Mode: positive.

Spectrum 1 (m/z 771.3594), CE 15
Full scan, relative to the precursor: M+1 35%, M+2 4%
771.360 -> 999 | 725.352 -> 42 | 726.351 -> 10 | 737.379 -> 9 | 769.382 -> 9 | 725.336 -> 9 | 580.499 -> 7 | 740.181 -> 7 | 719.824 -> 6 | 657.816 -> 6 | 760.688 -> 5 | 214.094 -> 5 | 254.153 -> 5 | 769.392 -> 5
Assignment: Neutral losses: H2S to 737.379, CH2O2 to 725.352. Formula: undetermined. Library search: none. Retention time: 322 s.

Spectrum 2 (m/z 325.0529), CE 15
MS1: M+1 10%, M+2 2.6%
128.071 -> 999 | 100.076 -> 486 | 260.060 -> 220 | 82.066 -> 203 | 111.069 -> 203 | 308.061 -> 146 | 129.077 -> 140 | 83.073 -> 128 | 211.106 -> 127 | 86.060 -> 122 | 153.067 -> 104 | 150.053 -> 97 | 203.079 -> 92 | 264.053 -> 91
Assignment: Low-mass fragments fit 86.060 C4H8NO+, 82.066 C5H8N+. Formula candidates: C10H17N2O6S2+ (84% of fragment height). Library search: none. Retention time: 101 s.

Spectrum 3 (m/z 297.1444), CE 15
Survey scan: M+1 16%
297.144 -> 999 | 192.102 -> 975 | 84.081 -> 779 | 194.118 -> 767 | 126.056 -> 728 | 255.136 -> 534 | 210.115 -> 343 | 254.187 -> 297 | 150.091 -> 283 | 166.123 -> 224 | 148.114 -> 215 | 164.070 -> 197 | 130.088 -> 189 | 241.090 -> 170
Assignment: Best ion formula, uncertain: C14H21N2O5+. Another ion of the same compound would help confirm this. (p = 0.80). Retention time: 125 s.
Peaks: 84.081 = C5H10N+ | 126.056 = C6H8NO2+ | 130.088 = C6H12NO2+ | 148.114 = C10H14N+ | 150.091 = C9H12NO+ | 166.123 = C10H16NO+ | 192.102 = C11H14NO2+ | 194.118 = C11H16NO2+ | 210.115 = C11H16NO3+ (loss of C3H5NO2) | 255.136 = C12H19N2O4+ (loss of C2H2O) | 297.144 = C14H21N2O5+ precursor

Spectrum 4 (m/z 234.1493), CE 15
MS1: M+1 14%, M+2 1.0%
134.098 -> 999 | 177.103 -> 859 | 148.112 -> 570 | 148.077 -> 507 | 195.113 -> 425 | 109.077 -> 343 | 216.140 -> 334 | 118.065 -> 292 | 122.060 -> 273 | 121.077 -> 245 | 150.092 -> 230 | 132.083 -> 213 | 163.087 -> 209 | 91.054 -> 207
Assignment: Best ion formula, uncertain: C14H20NO2+. (p = 0.81). Retention time: 143 s.
Peaks: 91.054 = C7H7+ | 118.065 = C8H8N+ | 122.060 = C7H8NO+ | 134.098 = C9H12N+ | 148.077 = C9H10NO+ (loss of C5H10O) | 148.112 = C10H14N+ (loss of C4H6O2) | 150.092 = C9H12NO+ (loss of C5H8O) | 216.140 = C14H18NO+ (loss of H2O)

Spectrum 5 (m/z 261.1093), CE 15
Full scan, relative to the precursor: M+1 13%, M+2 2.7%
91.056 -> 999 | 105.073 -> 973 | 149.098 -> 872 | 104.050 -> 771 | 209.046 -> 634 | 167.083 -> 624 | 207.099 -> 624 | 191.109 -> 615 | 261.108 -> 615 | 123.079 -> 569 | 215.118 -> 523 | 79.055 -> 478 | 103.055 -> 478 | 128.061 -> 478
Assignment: Low-mass fragments fit 104.050 C7H6N+, 103.055 C8H7+, 91.056 C7H7+, 79.055 C6H7+. Formula: undetermined. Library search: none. Retention time: 390 s.

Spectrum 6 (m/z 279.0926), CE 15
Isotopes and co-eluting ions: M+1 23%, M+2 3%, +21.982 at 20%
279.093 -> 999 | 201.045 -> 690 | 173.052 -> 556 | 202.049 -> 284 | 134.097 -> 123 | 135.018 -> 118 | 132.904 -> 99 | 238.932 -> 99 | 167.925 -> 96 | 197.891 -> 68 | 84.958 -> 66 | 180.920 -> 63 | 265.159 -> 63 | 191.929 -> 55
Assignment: Composition C18H16OP+; not identified further. Retention time: 25 s.

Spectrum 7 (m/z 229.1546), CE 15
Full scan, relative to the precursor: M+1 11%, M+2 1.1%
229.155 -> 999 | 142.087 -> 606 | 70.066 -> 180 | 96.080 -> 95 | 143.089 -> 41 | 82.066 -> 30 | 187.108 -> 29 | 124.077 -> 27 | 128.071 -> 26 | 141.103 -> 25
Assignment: [M]+ of C11H21N2O3; best candidate, uncertain: Tmap, CC(C(=O)N1CCCC1C(=O)[O-])[N+](C)(C)C. (p = 0.64). Retention time: 71 s.
Peaks: 70.066 = C4H8N+ | 82.066 = C5H8N+ | 96.080 = C6H10N+ | 124.077 = C7H10NO+ | 128.071 = C6H10NO2+ | 141.103 = C7H13N2O+ (loss of C4H8O2) | 142.087 = C7H12NO2+ (loss of C4H9NO) | 187.108 = C8H15N2O3+ (loss of C3H6) | 229.155 = C11H21N2O3+ precursor
Possible structures (probability): Tmap, CC(C(=O)N1CCCC1C(=O)[O-])[N+](C)(C)C as [M]+ 64% | C[N+](C)(C)CCC(=O)N1CCCC1C(=O)O as [M]+ (in silico) 3% | other 33%

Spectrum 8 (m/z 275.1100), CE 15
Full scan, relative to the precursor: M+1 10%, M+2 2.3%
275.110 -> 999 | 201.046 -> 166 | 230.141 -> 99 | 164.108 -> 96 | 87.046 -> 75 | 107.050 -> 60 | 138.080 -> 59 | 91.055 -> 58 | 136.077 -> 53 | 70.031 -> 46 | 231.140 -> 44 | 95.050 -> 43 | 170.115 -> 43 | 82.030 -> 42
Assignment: Low-mass fragments fit 91.055 C7H7+, 87.046 C4H7O2+, 82.030 C4H4NO+. Formula: undetermined. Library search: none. Retention time: 99 s.

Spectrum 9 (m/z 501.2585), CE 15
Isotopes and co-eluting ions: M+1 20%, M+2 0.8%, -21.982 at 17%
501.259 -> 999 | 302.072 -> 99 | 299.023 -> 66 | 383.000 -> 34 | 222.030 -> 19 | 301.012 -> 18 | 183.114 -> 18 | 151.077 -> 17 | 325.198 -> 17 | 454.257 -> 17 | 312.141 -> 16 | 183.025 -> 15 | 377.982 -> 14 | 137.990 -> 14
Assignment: Reads as multiply charged ion. Another ion of the same compound would help confirm this. (p = 0.90). Retention time: 292 s.

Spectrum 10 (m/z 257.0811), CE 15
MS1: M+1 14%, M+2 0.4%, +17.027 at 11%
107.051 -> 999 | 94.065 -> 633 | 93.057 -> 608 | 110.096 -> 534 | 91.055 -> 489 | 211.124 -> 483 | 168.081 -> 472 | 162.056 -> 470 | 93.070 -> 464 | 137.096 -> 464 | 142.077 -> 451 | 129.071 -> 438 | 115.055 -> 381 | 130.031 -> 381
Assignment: Composition C15H13O4+; not identified further. This scan alone may not settle the call. Much of the strong signal is not assigned to this ion. Retention time: 152 s.

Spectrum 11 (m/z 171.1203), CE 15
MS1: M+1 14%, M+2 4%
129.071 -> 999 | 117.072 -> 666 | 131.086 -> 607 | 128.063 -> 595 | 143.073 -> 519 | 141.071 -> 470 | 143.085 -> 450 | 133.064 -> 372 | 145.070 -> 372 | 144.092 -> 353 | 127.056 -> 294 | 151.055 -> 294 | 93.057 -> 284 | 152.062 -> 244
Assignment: Low-mass fragments fit 127.056 C10H7+. Formula: undetermined. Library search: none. Retention time: 468 s.

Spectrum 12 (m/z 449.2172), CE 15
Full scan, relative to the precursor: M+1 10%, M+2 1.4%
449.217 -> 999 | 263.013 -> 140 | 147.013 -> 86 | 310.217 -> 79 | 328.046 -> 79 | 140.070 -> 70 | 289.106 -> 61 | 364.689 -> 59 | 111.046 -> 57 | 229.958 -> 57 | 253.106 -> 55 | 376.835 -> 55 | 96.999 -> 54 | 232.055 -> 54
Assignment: Reads as multiply charged ion. Another ion of the same compound would help confirm this. (p = 0.90). Retention time: 320 s.

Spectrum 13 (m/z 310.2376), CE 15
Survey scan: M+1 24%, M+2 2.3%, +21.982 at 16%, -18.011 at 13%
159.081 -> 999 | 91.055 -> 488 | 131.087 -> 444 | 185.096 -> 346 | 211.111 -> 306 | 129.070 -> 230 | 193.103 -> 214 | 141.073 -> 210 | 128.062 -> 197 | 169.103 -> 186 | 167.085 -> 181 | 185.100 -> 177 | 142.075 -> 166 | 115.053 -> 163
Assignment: Formula candidates: C18H32NO3+ (50% of fragment height). If right, neutral C18H31NO3, [M+H]+. If C18H32NO3+: assigned ions: 169.103 C13H13+, 167.085 C13H11+, 159.081 C11H11O+, 131.087 C10H11+, 129.070 C10H9+, 91.055 C7H7+. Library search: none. Retention time: 428 s.

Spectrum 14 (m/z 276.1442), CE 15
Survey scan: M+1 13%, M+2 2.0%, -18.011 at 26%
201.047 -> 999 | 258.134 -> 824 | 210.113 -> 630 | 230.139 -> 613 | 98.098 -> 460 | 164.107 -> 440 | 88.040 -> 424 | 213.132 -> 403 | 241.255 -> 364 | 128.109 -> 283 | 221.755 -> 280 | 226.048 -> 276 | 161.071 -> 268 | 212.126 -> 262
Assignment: Composition C12H22NO6+; not identified further. This scan alone may not settle the call. (p = 0.94). Retention time: 92 s.
Peaks: 88.040 = C3H6NO2+ | 98.098 = C6H12N+ | 128.109 = C7H14NO+ | 164.107 = C10H14NO+ | 210.113 = C11H16NO3+ (loss of CH6O3) | 230.139 = C11H20NO4+ (loss of CH2O2) | 258.134 = C12H20NO5+ (loss of H2O)
Possible structures for C12H23NO7 [M+H-H2O]+ (probability): CC(C)CC(NC(C=O)C(O)C(O)C(O)CO)C(=O)O 30% | CC(C)CC(NCC(=O)C(O)C(O)C(O)CO)C(=O)O 4% | other 66%

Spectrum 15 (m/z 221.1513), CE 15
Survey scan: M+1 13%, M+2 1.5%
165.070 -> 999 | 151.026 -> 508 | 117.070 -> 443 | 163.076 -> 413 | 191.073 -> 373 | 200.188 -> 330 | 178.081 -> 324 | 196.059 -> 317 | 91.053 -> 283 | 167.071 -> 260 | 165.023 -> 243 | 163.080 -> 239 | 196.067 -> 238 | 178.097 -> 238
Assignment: Formula: undetermined. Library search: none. Retention time: 450 s.

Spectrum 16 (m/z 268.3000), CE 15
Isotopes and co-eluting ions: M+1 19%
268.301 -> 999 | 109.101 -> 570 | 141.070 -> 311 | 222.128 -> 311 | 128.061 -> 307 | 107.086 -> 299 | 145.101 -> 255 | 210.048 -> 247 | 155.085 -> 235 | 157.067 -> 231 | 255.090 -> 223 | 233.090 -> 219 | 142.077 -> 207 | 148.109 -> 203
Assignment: Best ion formula, uncertain: C18H38N+. Much of the strong signal is not assigned to this ion. Retention time: 458 s.

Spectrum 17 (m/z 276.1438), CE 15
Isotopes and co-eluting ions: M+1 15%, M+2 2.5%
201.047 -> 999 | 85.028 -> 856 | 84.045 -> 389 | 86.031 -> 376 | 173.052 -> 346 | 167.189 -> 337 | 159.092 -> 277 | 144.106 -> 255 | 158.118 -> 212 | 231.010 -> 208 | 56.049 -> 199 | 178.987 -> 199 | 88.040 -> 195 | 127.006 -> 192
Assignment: Best ion formula, uncertain: C12H22NO6+. This scan alone may not settle the call. Much of the strong signal is not assigned to this ion. Retention time: 76 s.

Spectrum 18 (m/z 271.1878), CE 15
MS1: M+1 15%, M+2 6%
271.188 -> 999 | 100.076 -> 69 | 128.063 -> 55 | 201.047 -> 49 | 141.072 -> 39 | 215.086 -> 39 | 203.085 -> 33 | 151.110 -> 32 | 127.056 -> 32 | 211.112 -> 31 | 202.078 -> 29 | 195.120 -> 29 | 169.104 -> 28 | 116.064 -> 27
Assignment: Formula: undetermined. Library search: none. Retention time: 441 s.

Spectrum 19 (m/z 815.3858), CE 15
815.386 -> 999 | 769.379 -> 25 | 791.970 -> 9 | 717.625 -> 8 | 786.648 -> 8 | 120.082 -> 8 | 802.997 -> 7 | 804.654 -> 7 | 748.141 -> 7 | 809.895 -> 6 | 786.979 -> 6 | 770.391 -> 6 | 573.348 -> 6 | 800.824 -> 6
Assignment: Neutral losses: CH2O2 to 769.379. Low-mass fragments fit 120.082 C8H10N+. Formula: undetermined. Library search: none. The spectrum may be mixed. Retention time: 360 s.

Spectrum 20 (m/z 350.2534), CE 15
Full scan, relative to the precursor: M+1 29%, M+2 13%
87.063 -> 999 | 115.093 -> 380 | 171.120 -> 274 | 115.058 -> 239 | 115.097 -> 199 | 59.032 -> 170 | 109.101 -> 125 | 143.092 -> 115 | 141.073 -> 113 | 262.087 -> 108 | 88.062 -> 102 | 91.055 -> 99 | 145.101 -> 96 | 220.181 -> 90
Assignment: Low-mass fragments fit 143.092 C5H11N4O+, 115.097 C4H11N4+, 91.055 C7H7+. Formula: undetermined. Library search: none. Retention time: 408 s.

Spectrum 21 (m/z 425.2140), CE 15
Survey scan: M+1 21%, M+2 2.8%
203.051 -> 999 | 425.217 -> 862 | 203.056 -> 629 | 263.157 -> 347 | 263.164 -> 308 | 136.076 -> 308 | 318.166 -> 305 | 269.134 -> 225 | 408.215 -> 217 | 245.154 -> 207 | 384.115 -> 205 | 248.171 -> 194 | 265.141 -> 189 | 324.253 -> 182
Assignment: Neutral losses: C6H10O5 to 263.164, C6H12O6 to 245.154. Formula: undetermined. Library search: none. Retention time: 398 s.

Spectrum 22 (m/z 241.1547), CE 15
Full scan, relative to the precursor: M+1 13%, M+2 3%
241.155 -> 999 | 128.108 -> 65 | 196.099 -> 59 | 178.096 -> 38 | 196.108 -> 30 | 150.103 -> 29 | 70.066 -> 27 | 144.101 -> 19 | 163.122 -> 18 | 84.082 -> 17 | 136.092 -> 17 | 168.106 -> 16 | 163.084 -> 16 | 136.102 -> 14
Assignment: Best ion formula, uncertain: C12H21N2O3+. The call may need more than this one scan. (p = 0.84). Retention time: 75 s.
Peaks: 70.066 = C4H8N+ | 84.082 = C5H10N+ | 128.108 = C7H14NO+ | 144.101 = C7H14NO2+ (loss of C5H7NO) | 163.122 = C10H15N2+ (loss of C2H6O3) | 196.099 = C10H14NO3+ (loss of C2H7N) | 241.155 = C12H21N2O3+ precursor

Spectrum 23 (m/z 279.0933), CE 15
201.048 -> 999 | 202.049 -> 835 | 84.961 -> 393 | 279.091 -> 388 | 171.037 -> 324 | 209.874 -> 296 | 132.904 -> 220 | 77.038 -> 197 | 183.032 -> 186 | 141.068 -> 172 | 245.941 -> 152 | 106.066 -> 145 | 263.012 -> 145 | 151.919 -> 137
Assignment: [M+H]+ of C18H15OP; best candidate, uncertain: Triphenylphosphine oxide, O=P(c1ccccc1)(c1ccccc1)c1ccccc1. Much of the strong signal is not assigned to this ion. The spectrum may be mixed. Retention time: 17 s.

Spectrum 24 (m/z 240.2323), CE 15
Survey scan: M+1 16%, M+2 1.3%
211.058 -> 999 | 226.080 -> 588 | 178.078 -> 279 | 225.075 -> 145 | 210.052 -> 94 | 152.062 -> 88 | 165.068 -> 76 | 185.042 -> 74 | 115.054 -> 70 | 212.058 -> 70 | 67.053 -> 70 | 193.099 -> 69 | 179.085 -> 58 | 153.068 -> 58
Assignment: Best ion formula, uncertain: C15H30NO+. Possibly formed in the source. Much of the strong signal is not assigned to this ion. Retention time: 449 s.

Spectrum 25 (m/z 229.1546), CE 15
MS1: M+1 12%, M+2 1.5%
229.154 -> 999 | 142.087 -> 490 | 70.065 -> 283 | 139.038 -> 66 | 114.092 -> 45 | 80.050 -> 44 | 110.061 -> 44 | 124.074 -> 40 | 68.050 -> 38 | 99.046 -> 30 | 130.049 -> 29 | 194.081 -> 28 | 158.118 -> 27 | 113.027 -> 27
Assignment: [M]+ of C11H21N2O3; best candidate, uncertain: Tmap, CC(C(=O)N1CCCC1C(=O)[O-])[N+](C)(C)C. This scan alone may not settle the call. (p = 0.63). Retention time: 81 s.
Peaks: 68.050 = C4H6N+ | 70.065 = C4H8N+ | 80.050 = C5H6N+ | 99.046 = C5H7O2+ | 110.061 = C6H8NO+ | 114.092 = C6H12NO+ | 130.049 = C5H8NO3+ (loss of C6H13N) | 142.087 = C7H12NO2+ (loss of C4H9NO) | 158.118 = C8H16NO2+ (loss of C3H5NO) | 229.154 = C11H21N2O3+ precursor
Possible structures for C11H20N2O3 [M]+ (probability): Tmap, CC(C(=O)N1CCCC1C(=O)[O-])[N+](C)(C)C 63% | other 37%

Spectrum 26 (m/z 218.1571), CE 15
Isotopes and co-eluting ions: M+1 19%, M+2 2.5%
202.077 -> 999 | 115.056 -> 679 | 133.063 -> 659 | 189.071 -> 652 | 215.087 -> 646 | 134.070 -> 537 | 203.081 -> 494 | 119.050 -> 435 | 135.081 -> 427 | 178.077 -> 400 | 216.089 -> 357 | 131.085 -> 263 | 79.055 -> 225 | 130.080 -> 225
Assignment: Low-mass fragments fit 115.056 C9H7+, 79.055 C6H7+. Formula: undetermined. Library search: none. Retention time: 459 s.

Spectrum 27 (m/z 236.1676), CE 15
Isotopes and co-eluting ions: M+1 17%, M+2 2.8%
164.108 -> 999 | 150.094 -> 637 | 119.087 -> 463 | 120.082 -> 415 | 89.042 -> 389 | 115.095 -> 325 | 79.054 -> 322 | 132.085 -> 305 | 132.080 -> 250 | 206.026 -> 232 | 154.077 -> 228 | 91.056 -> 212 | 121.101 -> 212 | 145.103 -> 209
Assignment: Low-mass fragments fit 145.103 C11H13+, 120.082 C8H10N+, 119.087 C9H11+. Formula: undetermined. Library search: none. Retention time: 242 s.

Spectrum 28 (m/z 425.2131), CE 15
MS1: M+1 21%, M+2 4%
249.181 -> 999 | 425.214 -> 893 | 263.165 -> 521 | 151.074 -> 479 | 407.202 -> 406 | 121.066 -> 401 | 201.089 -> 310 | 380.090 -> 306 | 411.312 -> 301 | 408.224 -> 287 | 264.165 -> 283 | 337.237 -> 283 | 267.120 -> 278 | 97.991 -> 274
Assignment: Neutral losses: H2O to 407.202, C6H8O6 to 249.181. Formula: undetermined. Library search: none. Retention time: 411 s.

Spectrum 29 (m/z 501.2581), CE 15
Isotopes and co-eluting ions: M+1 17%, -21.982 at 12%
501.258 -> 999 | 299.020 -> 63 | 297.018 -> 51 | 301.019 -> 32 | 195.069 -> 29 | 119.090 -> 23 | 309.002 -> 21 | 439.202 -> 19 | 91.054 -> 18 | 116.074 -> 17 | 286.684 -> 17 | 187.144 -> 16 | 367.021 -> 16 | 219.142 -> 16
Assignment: Reads as multiply charged ion. Another ion of the same compound would help confirm this. (p = 0.90). Retention time: 308 s.

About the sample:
MS platform: Waters SYNAPT G2-S
